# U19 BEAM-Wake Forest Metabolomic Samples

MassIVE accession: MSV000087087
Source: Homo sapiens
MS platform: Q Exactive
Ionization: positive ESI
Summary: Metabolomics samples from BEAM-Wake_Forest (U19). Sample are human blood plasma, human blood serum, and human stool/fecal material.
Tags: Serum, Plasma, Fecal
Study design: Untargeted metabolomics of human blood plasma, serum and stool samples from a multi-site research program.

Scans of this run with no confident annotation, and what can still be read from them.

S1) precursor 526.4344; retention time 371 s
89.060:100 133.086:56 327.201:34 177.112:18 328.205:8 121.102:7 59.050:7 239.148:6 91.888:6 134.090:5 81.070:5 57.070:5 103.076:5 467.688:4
Fragments with one fitting formula: 133.086 C6H13O3+, 121.102 C9H13+, 89.060 C4H9O2+, 81.070 C6H9+, 59.050 C3H7O+. Commonly read as 133.086 (polyethylene glycol unit), 89.060 (polyethylene glycol unit), though other structures fit. Formula: undetermined. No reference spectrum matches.

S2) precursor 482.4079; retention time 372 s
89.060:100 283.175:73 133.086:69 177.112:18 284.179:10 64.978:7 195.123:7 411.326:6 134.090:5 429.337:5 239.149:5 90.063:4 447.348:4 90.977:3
Fragments with one fitting formula: 133.086 C6H13O3+, 89.060 C4H9O2+. Commonly read as 133.086 (polyethylene glycol unit), 89.060 (polyethylene glycol unit), though other structures fit. Formula: undetermined. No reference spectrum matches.

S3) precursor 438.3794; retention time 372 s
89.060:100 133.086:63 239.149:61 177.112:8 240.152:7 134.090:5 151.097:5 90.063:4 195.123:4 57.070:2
Ion C23H52NO6+, likely [M+NH4]+ of C23H48O6; structure open. Class: Organooxygen compounds.
Peak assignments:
151.097 C6H15O4+
239.149 C10H23O6+
Chance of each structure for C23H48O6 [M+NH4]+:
2-[2-[2-[2-(2-tridecoxyethoxy)ethoxy]ethoxy]ethoxy]ethanol, CCCCCCCCCCCCCOCCOCCOCCOCCOCCO 0.20
CCCCCCCCCCCC(C)OCCOCCOCCOCCOCCO (in silico) 0.11
none of these 0.69

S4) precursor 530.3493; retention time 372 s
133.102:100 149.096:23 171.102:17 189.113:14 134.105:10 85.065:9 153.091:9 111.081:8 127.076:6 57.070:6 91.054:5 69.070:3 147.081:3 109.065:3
Ion C31H48NO6+, likely [M+NH4]+ of C31H44O6; structure open. Class: Benzene and substituted derivatives.
Peak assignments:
57.070 C4H9+
85.065 C5H9O+
91.054 C7H7+
111.081 C7H11O+
127.076 C7H11O2+
133.102 C10H13+
149.096 C10H13O+
153.091 C9H13O2+
171.102 C9H15O3+
189.113 C9H17O4+

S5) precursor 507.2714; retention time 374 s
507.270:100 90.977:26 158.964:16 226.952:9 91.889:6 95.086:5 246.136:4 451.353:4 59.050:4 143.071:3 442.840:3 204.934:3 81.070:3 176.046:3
Ion formula C29H40NaO6+; adduct and structure open. Another ion of the same compound would help confirm this.

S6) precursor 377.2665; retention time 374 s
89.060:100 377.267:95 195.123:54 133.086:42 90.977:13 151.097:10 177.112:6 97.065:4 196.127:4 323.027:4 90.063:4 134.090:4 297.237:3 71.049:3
Ion C21H38NaO4+, likely [M+Na]+ of C21H38O4; structure open. Another ion of the same compound would help confirm this.
Peak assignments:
97.065 C6H9O+
151.097 C6H15O4+
377.267 C21H38NaO4+ (precursor)

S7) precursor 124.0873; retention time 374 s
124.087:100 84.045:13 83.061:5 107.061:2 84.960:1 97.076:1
Ion formula C6H10N3+; adduct and structure open.

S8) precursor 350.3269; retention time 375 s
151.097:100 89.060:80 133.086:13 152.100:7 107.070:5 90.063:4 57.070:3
[M+NH4]+ of C19H40O4; a weak lead is 2-[2-(2-tridecoxyethoxy)ethoxy]ethanol, CCCCCCCCCCCCCOCCOCCOCCO or something close to it. Class: Organooxygen compounds.
Peak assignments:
107.070 C4H11O3+
151.097 C6H15O4+
Chance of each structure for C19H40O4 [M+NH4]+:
2-[2-(2-tridecoxyethoxy)ethoxy]ethanol, CCCCCCCCCCCCCOCCOCCOCCO 0.50
2-[2-(2-tridecan-2-yloxyethoxy)ethoxy]ethanol, CCCCCCCCCCCC(C)OCCOCCOCCO 0.09
none of these 0.41

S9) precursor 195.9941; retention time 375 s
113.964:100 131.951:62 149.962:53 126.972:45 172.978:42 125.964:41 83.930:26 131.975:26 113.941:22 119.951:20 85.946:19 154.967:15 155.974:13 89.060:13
Likely inorganic or metal-containing ion.

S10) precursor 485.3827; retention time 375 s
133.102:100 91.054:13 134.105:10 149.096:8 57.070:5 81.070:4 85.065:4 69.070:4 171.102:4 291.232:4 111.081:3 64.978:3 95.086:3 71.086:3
Best ion formula, uncertain: C28H53O6+. Another ion of the same compound would help confirm this.
Peak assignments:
57.070 C4H9+
81.070 C6H9+
91.054 C7H7+
133.102 C10H13+
149.096 C10H13O+

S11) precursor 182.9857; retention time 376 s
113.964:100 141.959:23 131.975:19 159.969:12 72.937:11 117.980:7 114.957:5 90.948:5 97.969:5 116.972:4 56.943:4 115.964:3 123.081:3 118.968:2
Likely inorganic or metal-containing ion.

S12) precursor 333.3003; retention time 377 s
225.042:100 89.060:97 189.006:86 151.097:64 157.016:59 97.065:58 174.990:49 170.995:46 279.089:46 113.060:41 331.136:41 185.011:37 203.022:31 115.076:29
Best ion formula, uncertain: C19H41O4+.

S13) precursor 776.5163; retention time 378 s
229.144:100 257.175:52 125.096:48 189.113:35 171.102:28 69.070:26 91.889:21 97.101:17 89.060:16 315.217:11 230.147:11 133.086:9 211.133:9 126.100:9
Ion C40H74NO13+, likely [M+NH4]+ of C40H70O13; structure open.
Peak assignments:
69.070 C5H9+
89.060 C4H9O2+
97.101 C7H13+
125.096 C8H13O+
133.086 C6H13O3+
171.102 C9H15O3+
189.113 C9H17O4+
211.133 C12H19O3+
229.144 C12H21O4+
257.175 C14H25O4+
315.217 C17H31O5+

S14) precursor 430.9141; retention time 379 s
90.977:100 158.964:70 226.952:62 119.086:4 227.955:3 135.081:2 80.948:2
Probably not a sample metabolite as such: salt cluster ion, C6H6O12Na7+.

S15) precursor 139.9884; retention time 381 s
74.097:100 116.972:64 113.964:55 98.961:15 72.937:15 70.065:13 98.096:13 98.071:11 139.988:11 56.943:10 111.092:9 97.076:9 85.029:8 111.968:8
Likely inorganic or metal-containing ion. A better scan would help confirm this.

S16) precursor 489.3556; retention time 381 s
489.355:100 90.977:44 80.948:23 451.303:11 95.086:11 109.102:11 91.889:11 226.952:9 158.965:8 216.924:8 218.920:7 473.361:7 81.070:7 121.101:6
Best ion formula, uncertain: C28H50NaO5+. Another ion of the same compound would help confirm this.

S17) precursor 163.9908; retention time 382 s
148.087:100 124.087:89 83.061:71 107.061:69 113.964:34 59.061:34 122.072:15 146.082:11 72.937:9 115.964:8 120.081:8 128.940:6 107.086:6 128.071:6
Formula: undetermined. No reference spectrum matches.

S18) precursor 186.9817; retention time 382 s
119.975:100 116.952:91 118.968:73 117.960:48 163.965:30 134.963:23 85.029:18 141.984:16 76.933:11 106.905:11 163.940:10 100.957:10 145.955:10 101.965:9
Likely inorganic or metal-containing ion.

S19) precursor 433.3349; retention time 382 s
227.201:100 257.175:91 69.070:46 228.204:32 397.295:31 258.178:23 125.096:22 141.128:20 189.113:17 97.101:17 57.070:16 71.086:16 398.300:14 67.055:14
Best ion formula, uncertain: C23H46NO6+. What was isolated is the M+1 isotope of that ion.

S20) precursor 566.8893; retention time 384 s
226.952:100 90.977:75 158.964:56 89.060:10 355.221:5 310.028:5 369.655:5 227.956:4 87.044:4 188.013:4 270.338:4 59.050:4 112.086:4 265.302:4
Likely inorganic or metal-containing ion.

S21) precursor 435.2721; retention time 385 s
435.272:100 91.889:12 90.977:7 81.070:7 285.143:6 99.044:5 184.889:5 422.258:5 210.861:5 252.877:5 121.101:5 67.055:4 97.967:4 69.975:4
Ion formula C23H40NaO6+; adduct and structure open. Another ion of the same compound would help confirm this.

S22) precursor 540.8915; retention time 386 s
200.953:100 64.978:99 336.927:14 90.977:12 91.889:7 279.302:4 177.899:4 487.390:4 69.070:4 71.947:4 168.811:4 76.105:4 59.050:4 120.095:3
Likely inorganic or metal-containing ion.

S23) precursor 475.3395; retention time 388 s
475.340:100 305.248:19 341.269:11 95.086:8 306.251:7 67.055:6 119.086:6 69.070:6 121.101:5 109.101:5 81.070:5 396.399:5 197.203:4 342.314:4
Ion C27H48NaO5+, likely [M+Na]+ of C27H48O5; structure open. Another ion of the same compound would help confirm this.
Peak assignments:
67.055 C5H7+
69.070 C5H9+
81.070 C6H9+
95.086 C7H11+
109.101 C8H13+
119.086 C9H11+
121.101 C9H13+
305.248 C20H33O2+
341.269 C20H37O4+
475.340 C27H48NaO5+ (precursor)

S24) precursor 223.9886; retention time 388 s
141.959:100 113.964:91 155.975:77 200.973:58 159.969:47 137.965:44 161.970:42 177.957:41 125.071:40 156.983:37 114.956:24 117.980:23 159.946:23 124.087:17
Likely inorganic or metal-containing ion.

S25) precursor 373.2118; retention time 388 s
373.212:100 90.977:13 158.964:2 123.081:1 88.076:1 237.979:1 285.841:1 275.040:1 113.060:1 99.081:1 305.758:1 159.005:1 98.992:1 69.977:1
Fragments with one fitting formula: 123.081 C8H11O+, 113.060 C6H9O2+, 99.081 C6H11O+, 88.076 C4H10NO+. Formula: undetermined. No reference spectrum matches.

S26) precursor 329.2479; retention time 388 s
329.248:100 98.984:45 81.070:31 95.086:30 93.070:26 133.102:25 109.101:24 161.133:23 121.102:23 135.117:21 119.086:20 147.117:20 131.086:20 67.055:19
Ion formula C22H33O2+; adduct and structure open. Class: Fatty Acyls.
Peak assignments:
67.055 C5H7+
81.070 C6H9+
93.070 C7H9+
95.086 C7H11+
109.101 C8H13+
119.086 C9H11+
121.102 C9H13+
131.086 C10H11+
133.102 C10H13+
135.117 C10H15+
147.117 C11H15+
161.133 C12H17+
329.248 C22H33O2+ (precursor)

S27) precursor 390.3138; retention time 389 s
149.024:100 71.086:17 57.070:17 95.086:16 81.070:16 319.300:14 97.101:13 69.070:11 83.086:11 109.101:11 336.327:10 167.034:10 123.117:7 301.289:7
Fragments with one fitting formula: 123.117 C9H15+, 109.101 C8H13+, 97.101 C7H13+, 95.086 C7H11+, 83.086 C6H11+, 81.070 C6H9+, 71.086 C5H11+, 69.070 C5H9+, 57.070 C4H9+. Candidate ion formulas, none certain: C21H45NO3P+ (score 0.31, explains 88%). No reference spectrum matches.

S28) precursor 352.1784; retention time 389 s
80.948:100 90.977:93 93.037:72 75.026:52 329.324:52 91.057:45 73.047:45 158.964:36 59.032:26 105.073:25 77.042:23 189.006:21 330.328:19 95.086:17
Fragments with one fitting formula: 95.086 C7H11+. Formula: undetermined. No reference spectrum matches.

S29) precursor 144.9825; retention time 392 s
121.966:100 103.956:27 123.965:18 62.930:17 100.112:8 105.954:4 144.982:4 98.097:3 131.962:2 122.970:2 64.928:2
Likely inorganic or metal-containing ion.
